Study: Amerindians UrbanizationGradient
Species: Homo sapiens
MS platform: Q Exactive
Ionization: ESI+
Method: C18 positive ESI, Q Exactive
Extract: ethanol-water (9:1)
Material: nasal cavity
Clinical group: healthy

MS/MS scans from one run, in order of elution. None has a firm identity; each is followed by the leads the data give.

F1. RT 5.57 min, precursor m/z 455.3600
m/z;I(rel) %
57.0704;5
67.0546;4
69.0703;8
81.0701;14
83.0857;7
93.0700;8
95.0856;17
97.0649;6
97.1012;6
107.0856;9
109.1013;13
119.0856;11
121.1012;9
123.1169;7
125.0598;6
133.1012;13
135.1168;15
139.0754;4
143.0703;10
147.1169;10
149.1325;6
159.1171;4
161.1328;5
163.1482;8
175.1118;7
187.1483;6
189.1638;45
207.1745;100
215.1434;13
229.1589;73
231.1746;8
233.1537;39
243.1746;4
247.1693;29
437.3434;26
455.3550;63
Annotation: Formula candidates: C24H47N4O4+, score 0.09. Low-mass fragments fit 163.1482 C12H19+, 149.1325 C11H17+, 147.1169 C11H15+, 135.1168 C10H15+, 123.1169 C9H15+, 119.0856 C9H11+, 109.1013 C8H13+, 107.0856 C8H11+, 97.1012 C7H13+, 97.0649 C6H9O+, 95.0856 C7H11+, 93.0700 C7H9+, 83.0857 C6H11+, 81.0701 C6H9+, 69.0703 C5H9+.

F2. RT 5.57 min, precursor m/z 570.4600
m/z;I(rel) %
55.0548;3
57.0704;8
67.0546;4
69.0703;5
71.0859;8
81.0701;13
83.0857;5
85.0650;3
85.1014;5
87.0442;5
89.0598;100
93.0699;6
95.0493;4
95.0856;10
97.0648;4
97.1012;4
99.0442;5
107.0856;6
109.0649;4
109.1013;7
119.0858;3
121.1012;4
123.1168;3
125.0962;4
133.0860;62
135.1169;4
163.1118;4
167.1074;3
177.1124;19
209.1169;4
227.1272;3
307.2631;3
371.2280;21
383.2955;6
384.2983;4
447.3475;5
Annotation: C29H64NO9+; most likely C29H60O9 as [M+NH4]+. No structure assigned. Class: Organooxygen compounds. This scan alone may not settle the call. (p = 0.88).
Annotated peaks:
m/z 371.2280 C16H35O9+
m/z 177.1124 C8H17O4+
m/z 109.1013 C8H13+
m/z 107.0856 C8H11+
m/z 99.0442 C5H7O2+
m/z 97.1012 C7H13+
m/z 95.0856 C7H11+
m/z 93.0699 C7H9+
m/z 89.0598 C4H9O2+
m/z 87.0442 C4H7O2+
m/z 85.1014 C6H13+
m/z 83.0857 C6H11+
m/z 81.0701 C6H9+
m/z 71.0859 C5H11+
m/z 69.0703 C5H9+
m/z 57.0704 C4H9+
Possible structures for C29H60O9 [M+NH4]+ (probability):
CCCCCCCCCCCCCOCCOCCOCCOCCOCCOCCOCCOCCO (0.15)
CC(C)CCCCCCCCCCOCCOCCOCCOCCOCCOCCOCCOCCO (0.05)
other (0.80)

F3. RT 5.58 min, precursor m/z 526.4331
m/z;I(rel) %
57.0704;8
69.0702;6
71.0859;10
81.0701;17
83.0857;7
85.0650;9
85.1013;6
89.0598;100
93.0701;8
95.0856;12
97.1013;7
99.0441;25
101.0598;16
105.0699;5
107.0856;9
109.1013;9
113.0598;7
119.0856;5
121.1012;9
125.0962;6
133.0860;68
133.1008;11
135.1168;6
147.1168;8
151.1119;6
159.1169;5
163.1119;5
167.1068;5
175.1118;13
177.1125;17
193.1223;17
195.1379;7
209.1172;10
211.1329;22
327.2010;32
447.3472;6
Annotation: C27H60NO8+; most likely C27H56O8 as [M+NH4]+. No structure assigned. Class: Organooxygen compounds. This scan alone may not settle the call. (p = 0.89).
Annotated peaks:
m/z 327.2010 C14H31O8+
m/z 211.1329 C12H19O3+
m/z 209.1172 C12H17O3+
m/z 195.1379 C12H19O2+
m/z 193.1223 C12H17O2+
m/z 175.1118 C12H15O+
m/z 167.1068 C10H15O2+
m/z 163.1119 C11H15O+
m/z 159.1169 C12H15+
m/z 151.1119 C10H15O+
m/z 147.1168 C11H15+
m/z 135.1168 C10H15+
m/z 119.0856 C9H11+
m/z 113.0598 C6H9O2+
m/z 109.1013 C8H13+
m/z 107.0856 C8H11+
m/z 105.0699 C8H9+
m/z 101.0598 C5H9O2+
m/z 99.0441 C5H7O2+
m/z 97.1013 C7H13+
m/z 95.0856 C7H11+
m/z 93.0701 C7H9+
m/z 85.1013 C6H13+
m/z 85.0650 C5H9O+
m/z 83.0857 C6H11+
m/z 81.0701 C6H9+
m/z 71.0859 C5H11+
m/z 69.0702 C5H9+
m/z 57.0704 C4H9+
Possible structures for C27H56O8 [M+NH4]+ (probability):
CCCCCCCCCCCCCOCCOCCOCCOCCOCCOCCOCCO (0.15)
CCCCCCCCCCCC(C)OCCOCCOCCOCCOCCOCCOCCO (in silico) (0.08)
other (0.77)
